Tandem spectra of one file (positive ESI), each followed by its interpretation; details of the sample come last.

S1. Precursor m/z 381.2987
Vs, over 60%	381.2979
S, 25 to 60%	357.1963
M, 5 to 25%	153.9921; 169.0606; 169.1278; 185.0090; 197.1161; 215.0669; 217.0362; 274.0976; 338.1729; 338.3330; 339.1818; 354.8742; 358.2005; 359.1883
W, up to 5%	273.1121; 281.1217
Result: Ion formula probably C21H42NaO4+. Another ion of the same compound would help confirm this. Elutes at 7.7 min.

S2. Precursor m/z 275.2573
Vs, over 60%	257.2498 [C16H33O2+ loss of H2O]
S, 25 to 60%	258.2454; 275.2591 [C16H35O3+ (precursor)]
M, 5 to 25%	89.0634; 103.0747 [C5H11O2+]; 145.1226 [C8H17O2+]; 221.1197; 259.2543
W, up to 5%	98.1043; 257.3054; 267.8138
Result: Likely formula C16H34O3 ([M+H]+, ion C16H35O3+). Elutes at 7.6 min.

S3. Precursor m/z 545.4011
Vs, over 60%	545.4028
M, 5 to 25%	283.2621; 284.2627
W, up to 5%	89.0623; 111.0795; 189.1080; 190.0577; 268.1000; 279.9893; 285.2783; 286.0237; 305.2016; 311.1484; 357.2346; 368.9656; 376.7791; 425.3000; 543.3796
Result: Ion formula probably C28H58NaO8+. Another ion of the same compound would help confirm this. Elutes at 7.4 min.

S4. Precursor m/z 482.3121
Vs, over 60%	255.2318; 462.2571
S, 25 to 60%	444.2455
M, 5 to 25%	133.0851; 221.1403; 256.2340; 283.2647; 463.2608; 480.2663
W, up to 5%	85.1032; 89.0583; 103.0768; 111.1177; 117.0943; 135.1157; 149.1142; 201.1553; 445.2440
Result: Ion formula probably C26H44NO7+. Some main peaks are unassigned, so the spectrum may be mixed. Elutes at 7.2 min.

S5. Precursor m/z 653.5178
Vs, over 60%	131.1076 [C7H15O2+]; 275.2219 [C15H31O4+]; 653.5224 [C35H73O10+ (precursor)]
S, 25 to 60%	145.1243 [C8H17O2+]; 149.1172 [C7H17O3+]; 203.1658 [C11H23O3+]; 221.1757 [C11H25O4+]; 347.2758
M, 5 to 25%	129.0913 [C7H13O2+]; 163.1352; 204.1659; 218.1809; 276.2239; 297.2814 [C19H37O2+]; 311.2946 [C20H39O2+]; 419.3321; 509.3993 [C27H57O8+]; 650.4349
Result: Ion formula probably C35H73O10+. Elutes at 7.5 min.

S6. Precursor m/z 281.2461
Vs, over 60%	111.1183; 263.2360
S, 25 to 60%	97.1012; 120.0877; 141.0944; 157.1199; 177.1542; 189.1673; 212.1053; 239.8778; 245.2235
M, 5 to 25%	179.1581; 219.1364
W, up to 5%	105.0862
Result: Tentatively the lipid FA 18:2 (C18H32O2, [M+H]+). Elutes at 7.5 min.

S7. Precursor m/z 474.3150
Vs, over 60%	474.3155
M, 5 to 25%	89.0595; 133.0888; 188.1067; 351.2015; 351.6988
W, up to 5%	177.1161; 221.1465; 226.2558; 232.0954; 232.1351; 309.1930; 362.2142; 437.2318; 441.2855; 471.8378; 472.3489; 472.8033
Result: By mass alone: 89.0595 C4H9O2+. Elutes at 7.7 min.

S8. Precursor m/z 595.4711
Vs, over 60%	255.2320 [C16H31O2+]
M, 5 to 25%	145.1220 [C8H17O2+]; 217.1804 [C12H25O3+]; 235.1899 [C12H27O4+]; 256.2362; 289.2375 [C16H33O4+]; 595.4790 [C32H67O9+ (precursor)]
W, up to 5%	147.1023; 361.2954 [C20H41O5+]
Result: Ion formula probably C32H67O9+. Elutes at 7.4 min.
Candidates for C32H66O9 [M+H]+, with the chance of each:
  0.53 OCCCCOCCCCOCCCCOCCCCOCCCCOCCCCOCCCCOCCCCO
  0.47 none of these

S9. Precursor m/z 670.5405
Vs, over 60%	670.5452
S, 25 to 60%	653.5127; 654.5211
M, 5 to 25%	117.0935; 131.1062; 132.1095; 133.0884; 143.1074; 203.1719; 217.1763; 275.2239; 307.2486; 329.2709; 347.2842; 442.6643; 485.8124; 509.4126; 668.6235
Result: Mass differences fit NH3 to 653.5127. Elutes at 7.5 min.

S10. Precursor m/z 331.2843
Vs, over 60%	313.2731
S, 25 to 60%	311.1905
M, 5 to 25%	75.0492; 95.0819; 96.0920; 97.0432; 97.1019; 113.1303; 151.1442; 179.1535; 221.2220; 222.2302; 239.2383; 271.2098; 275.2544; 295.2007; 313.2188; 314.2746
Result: Ion formula C19H39O4+; adduct and structure open. Elutes at 7.1 min.

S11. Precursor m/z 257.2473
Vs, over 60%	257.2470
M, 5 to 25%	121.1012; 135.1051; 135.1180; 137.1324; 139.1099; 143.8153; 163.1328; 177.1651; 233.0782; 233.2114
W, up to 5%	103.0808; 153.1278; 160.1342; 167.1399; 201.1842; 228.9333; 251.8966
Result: Ion formula probably C16H33O2+. Elutes at 7.6 min.

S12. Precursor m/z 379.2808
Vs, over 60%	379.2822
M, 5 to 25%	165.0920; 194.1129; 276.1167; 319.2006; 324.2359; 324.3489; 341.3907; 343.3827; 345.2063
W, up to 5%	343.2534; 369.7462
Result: Ion formula probably C21H40NaO4+. Another ion of the same compound would help confirm this. Elutes at 7.4 min.

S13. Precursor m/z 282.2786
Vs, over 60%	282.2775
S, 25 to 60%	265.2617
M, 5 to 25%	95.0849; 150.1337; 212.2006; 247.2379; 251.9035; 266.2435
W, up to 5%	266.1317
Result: Ion formula C18H36NO+; adduct and structure open. A better scan would help confirm this. Elutes at 7.3 min.

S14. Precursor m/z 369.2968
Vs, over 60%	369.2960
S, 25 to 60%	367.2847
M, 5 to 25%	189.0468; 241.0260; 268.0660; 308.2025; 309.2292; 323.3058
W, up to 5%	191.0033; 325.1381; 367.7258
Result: Ion formula probably C22H41O4+. A better scan would help confirm this. Elutes at 7.4 min.

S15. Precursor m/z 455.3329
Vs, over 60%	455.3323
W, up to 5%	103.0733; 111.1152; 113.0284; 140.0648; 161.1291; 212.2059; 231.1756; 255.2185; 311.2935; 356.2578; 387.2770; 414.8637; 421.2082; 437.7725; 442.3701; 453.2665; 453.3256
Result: Ion formula probably C24H48NaO6+. Another ion of the same compound would help confirm this. Elutes at 7.4 min.

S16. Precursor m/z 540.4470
Vs, over 60%	523.4232 [C28H59O8+ loss of NH3]; 540.4480 [C28H62NO8+ (precursor)]
S, 25 to 60%	524.4224 [C27H58NO8+ loss of CH4]
M, 5 to 25%	133.0882; 151.1434; 182.0683; 197.2313; 285.2785 [C18H37O2+]; 298.2794; 310.0270; 327.1965; 328.2075; 395.9178; 423.3639; 479.4077; 507.5052; 523.7296; 538.2066
Result: Ion formula probably C28H62NO8+. Class: Organooxygen compounds. A better scan would help confirm this. Elutes at 7.3 min.

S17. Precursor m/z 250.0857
Vs, over 60%	232.0757 [C16H10NO+ loss of H2O]; 250.0870 [C16H12NO2+ (precursor)]
M, 5 to 25%	105.0340 [C7H5O+]; 203.0730; 204.0810 [C15H10N+ loss of CH2O2]; 233.0786
W, up to 5%	157.0321; 175.0383; 177.0699; 205.0876; 222.0925
Result: Tentatively 2-Cyano-3,3-diphenylacrylic acid, N#CC(C(=O)O)=C(c1ccccc1)c1ccccc1 (C16H11NO2, [M+H]+). Elutes at 7.3 min.
Candidates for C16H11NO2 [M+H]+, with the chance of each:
  0.66 2-Cyano-3,3-diphenylacrylic acid, N#CC(C(=O)O)=C(c1ccccc1)c1ccccc1
  0.34 none of these

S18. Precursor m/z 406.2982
Vs, over 60%	140.0379 [C3H10NO3S+]
S, 25 to 60%	406.2984 [C21H44NO4S+ (precursor)]
M, 5 to 25%	140.0893; 141.0372 [C7H9OS+]; 142.0388; 146.0683; 196.0828; 231.1717; 238.2212; 241.9316
W, up to 5%	89.0591; 235.0421; 388.8840
Result: Likely formula C21H43NO4S ([M+H]+, ion C21H44NO4S+). A better scan would help confirm this. Elutes at 7.4 min.
Candidates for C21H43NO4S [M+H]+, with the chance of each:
  0.30 2-[methyl(octadecanoyl)amino]ethanesulfonic acid, CCCCCCCCCCCCCCCCCC(=O)N(C)CCS(=O)(=O)O
  0.23 3-(octadecanoylamino)propane-1-sulfonic acid, CCCCCCCCCCCCCCCCCC(=O)NCCCS(=O)(=O)O
  0.47 none of these

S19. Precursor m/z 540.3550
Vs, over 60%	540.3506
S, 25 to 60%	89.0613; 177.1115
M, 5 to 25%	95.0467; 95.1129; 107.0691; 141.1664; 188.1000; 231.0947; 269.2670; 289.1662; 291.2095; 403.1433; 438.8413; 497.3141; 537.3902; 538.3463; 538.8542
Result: By mass alone: 107.0691 C4H11O3+, 89.0613 C4H9O2+. Elutes at 7.7 min.

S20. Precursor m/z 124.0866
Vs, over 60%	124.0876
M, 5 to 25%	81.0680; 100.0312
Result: Ion formula C6H10N3+; adduct and structure open. A better scan would help confirm this. Elutes at 7.5 min.

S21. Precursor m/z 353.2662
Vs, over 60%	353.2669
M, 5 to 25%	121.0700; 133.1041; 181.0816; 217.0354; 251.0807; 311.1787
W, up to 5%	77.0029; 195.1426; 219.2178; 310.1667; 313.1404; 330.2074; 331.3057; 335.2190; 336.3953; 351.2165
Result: Ion formula C19H38NaO4+; adduct and structure open. Another ion of the same compound would help confirm this. Elutes at 7.2 min.

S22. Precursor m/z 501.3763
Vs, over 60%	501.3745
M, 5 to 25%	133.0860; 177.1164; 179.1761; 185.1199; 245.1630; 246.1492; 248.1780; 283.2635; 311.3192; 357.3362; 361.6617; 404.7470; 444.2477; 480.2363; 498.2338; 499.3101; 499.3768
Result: Ion formula probably C26H54NaO7+. Another ion of the same compound would help confirm this. Elutes at 7.4 min.

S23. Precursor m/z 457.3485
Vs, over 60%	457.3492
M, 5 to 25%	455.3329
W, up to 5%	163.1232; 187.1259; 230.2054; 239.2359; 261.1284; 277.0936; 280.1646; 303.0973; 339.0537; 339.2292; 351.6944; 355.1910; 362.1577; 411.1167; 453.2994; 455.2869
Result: Ion formula probably C26H49O6+. A better scan would help confirm this. Elutes at 7.3 min.

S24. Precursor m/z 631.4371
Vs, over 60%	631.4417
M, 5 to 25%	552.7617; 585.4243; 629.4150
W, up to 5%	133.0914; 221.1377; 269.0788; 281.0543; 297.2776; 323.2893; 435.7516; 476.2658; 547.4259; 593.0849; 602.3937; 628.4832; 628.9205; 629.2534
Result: Ion formula probably C32H64NaO10+. Another ion of the same compound would help confirm this. Elutes at 7.5 min.

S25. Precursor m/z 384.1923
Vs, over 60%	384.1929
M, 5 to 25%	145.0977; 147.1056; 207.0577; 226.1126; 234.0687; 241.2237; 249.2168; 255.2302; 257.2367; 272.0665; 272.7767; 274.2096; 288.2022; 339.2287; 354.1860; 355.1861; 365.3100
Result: Ion formula C24H27NNaO2+; adduct and structure open. Another ion of the same compound would help confirm this. Elutes at 7.3 min.

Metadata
Source: Homo sapiens
MS platform: maXis
Study design: Skin swabs from healthy women were analysed by LC-MS/MS to study chemical changes on facial skin relevant to a beauty product. Samples come from several skin sites (A and B series, sites 01-03) across panelists and plates, with blanks and a reference personal care product.
Clinical group: healthy
Extract: ethanol-water 1:1
Material: facial skin swab
Method: C18 reverse phase, ESI positive, maXis
Title: Shiseido skin samples
